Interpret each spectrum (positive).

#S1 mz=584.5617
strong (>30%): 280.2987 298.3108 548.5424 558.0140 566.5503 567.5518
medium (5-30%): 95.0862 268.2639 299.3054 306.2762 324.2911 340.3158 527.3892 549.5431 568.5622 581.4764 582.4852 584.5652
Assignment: Losses from the precursor: H2O to 566.5503. C36H74NO4+; most likely C36H73NO4 as [M+H]+. No structure assigned. Class: Sphingolipids. (p = 0.95). Retention 677 s.

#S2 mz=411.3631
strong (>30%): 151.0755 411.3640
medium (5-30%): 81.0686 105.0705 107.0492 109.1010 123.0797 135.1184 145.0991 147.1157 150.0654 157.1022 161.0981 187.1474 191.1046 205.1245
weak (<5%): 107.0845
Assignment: Ion formula probably C29H47O+. This scan alone may not settle the call. Retention 623 s.

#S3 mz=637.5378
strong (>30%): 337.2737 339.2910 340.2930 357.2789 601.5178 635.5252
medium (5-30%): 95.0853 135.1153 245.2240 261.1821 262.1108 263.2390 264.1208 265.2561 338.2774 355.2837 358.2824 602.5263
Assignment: Losses from the precursor: 2 H2O to 601.5178. Ion formula probably C39H73O6+. Retention 653 s.

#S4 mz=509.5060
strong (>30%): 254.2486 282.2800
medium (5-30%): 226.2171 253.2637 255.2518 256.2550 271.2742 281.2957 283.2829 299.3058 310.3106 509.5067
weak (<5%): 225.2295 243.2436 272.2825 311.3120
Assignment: [M+H]+ of C32H64N2O2; a weak lead is N-[2-(tetradecanoylamino)ethyl]hexadecanamide, CCCCCCCCCCCCCCCC(=O)NCCNC(=O)CCCCCCCCCCCCC or something close to it. Class: Fatty Acyls. (p = 0.50). Retention 663 s.
Candidates for C32H64N2O2 [M+H]+, with the chance of each: N-[2-(tetradecanoylamino)ethyl]hexadecanamide, CCCCCCCCCCCCCCCC(=O)NCCNC(=O)CCCCCCCCCCCCC (50%); something else (50%)

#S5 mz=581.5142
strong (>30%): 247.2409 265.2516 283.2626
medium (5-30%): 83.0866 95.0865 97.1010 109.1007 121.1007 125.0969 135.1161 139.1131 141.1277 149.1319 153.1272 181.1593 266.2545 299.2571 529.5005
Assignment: Ion formula probably C36H69O5+. Another ion of the same compound would help confirm this. (p = 0.83). Retention 657 s.

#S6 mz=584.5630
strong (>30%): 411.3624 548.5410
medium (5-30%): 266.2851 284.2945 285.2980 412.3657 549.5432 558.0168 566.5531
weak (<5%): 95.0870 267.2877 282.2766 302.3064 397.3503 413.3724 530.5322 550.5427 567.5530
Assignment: Losses from the precursor: 2 H2O to 548.5410. Ion formula probably C36H74NO4+. Some main peaks are unassigned, so the spectrum may be mixed. Retention 624 s.

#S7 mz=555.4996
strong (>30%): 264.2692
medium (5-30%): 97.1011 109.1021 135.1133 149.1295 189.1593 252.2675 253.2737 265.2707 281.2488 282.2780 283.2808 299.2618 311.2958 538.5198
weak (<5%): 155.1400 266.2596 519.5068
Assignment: Low-mass fragments fit 109.1021 C8H13+, 97.1011 C7H13+. Formula: undetermined. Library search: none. Retention 655 s.

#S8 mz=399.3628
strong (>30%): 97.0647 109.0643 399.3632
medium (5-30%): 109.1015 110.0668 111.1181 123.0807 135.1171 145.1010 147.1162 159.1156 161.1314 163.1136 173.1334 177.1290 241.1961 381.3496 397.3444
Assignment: [M+H]+ of C28H46O; best candidate, uncertain: campest-4-en-3-one, CC(C)C(C)CCC(C)C1CCC2C3CCC4=CC(=O)CCC4(C)C3CCC12C. Class: Steroids and steroid derivatives. (p = 0.68). Retention 656 s.
Candidates for C28H46O [M+H]+, with the chance of each: campest-4-en-3-one, CC(C)C(C)CCC(C)C1CCC2C3CCC4=CC(=O)CCC4(C)C3CCC12C (68%); CCC(C)CCCC(C)C1CCC2C3CCC4=CC(=O)CCC4(C)C3CCC12C (3%); something else (29%)

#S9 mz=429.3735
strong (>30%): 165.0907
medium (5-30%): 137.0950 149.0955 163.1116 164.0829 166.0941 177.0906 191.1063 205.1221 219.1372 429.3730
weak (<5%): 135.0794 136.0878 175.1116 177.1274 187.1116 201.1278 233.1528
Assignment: C29H49O2+; most likely C29H48O2 as [M+H]+. No structure assigned. Class: Prenol lipids. (p = 0.74). Retention 663 s.
Candidates for C29H48O2 [M+H]+, with the chance of each: C=C(C)CCCC(C)CCCC(C)CCCC1(C)CCc2c(C)c(O)c(C)c(C)c2O1 (30%); C=C(C)C(CCC(C)CCCC(C)C)CCC1(C)CCc2c(C)c(O)c(C)c(C)c2O1 (3%); something else (67%)

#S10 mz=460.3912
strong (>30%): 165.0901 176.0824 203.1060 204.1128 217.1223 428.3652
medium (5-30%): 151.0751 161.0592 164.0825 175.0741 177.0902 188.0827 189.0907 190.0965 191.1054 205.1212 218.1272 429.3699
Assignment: Losses from the precursor: CH4O to 428.3652. Tentative formulas, best first: C28H50N3O2+ (94% of fragment height). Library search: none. Retention 676 s.

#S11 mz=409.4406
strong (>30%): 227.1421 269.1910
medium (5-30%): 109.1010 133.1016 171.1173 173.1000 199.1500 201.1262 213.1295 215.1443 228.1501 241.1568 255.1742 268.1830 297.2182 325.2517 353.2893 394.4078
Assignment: Low-mass fragments fit 171.1173 C13H15+, 133.1016 C10H13+, 109.1010 C8H13+. Formula: undetermined. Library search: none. Retention 654 s.

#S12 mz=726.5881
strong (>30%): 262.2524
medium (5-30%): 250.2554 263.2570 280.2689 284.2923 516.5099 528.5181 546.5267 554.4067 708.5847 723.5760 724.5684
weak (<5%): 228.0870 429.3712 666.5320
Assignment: Losses from the precursor: C6H12O6 to 546.5267. Tentatively the lipid HexCer 36:2;O2 (C42H79NO8, [M+H]+). This scan alone may not settle the call. (p = 0.60). Retention 640 s.

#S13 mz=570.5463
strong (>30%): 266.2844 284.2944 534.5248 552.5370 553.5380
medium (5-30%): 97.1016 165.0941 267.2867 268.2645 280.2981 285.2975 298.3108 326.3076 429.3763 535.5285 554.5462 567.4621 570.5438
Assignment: Losses from the precursor: H2O to 552.5370, 2 H2O to 534.5248. Tentatively the lipid Cer 35:0;O3 (C35H71NO4, [M+H]+). (p = 0.51). Retention 663 s.

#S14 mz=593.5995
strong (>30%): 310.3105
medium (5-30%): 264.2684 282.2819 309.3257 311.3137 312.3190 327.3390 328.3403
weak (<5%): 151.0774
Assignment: C38H77N2O2+; most likely C38H76N2O2 as [M+H]+. No structure assigned. This scan alone may not settle the call. (p = 0.90). Retention 685 s.
Candidates for C38H76N2O2 [M+H]+, with the chance of each: CCCCCCCCCCCCCCCCCC(=O)NCCNC(=O)CCCCCCCCCCCCCCCCC (39%); N-(2-aminoethyl)-N-octadecanoyloctadecanamide, CCCCCCCCCCCCCCCCCC(=O)N(CCN)C(=O)CCCCCCCCCCCCCCCCC (11%); something else (50%)

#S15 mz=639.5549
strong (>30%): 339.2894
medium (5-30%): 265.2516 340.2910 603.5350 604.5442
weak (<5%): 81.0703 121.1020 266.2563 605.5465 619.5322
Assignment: Losses from the precursor: 2 H2O to 603.5350. Ion formula probably C39H75O6+. Retention 676 s.

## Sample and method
Sample origin: Homo sapiens
Acquired on: maXis
Preparation in this study: Standard methanol extraction of feces; C18 reversed-phase UHPLC; Bruker maXis Impact Q-TOF, positive mode LC-MS/MS.
Study design: Untargeted LC-MS/MS metabolomics of human fecal samples extracted with methanol.
Sample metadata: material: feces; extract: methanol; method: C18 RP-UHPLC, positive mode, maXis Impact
Dataset: DDW fecal samples
Accession: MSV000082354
